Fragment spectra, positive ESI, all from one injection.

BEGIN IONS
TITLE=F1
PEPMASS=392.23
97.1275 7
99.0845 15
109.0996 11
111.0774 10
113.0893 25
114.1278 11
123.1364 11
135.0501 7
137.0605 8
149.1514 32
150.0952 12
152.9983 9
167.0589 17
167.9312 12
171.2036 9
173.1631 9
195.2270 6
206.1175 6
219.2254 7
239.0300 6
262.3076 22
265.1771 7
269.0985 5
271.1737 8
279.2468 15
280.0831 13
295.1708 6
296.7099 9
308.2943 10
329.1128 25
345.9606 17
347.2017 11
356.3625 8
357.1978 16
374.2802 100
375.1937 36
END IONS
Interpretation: Low-mass fragments fit 137.0605 C8H9O2+, 114.1278 C7H16N+. No confident formula. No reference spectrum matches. Retention time: 30 s.

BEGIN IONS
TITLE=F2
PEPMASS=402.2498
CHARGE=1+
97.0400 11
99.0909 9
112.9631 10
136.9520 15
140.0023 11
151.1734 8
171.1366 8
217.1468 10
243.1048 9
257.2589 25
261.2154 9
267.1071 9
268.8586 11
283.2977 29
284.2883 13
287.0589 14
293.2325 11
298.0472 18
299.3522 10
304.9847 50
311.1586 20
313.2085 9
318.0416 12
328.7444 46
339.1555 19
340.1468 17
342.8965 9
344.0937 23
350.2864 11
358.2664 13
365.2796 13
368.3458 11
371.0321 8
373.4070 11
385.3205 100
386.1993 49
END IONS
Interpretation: Low-mass fragments fit 99.0909 C5H11N2+, 97.0400 C4H5N2O+. No confident formula. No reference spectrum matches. Retention time: 34 s.

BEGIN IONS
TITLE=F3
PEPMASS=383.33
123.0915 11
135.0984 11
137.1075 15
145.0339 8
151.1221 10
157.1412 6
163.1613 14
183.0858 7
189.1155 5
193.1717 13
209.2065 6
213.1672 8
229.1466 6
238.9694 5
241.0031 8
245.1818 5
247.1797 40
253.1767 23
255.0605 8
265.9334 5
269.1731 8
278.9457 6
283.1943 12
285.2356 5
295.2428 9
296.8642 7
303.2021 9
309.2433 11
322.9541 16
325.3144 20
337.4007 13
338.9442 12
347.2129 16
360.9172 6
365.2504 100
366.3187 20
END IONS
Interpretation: Low-mass fragments fit 137.1075 C8H13N2+, 123.0915 C7H11N2+. No confident formula. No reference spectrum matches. Retention time: 115 s.

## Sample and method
Organism or sample type: Homo sapiens
Instrument: LTQ Orbitrap Velos
Study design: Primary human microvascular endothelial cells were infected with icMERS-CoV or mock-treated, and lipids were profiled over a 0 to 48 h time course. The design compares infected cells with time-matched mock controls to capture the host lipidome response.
Treatment: mock infection
Method: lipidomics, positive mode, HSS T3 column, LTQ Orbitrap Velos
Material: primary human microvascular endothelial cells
Time: 36 h
Extract: MPLEx chloroform phase (lipids)
Data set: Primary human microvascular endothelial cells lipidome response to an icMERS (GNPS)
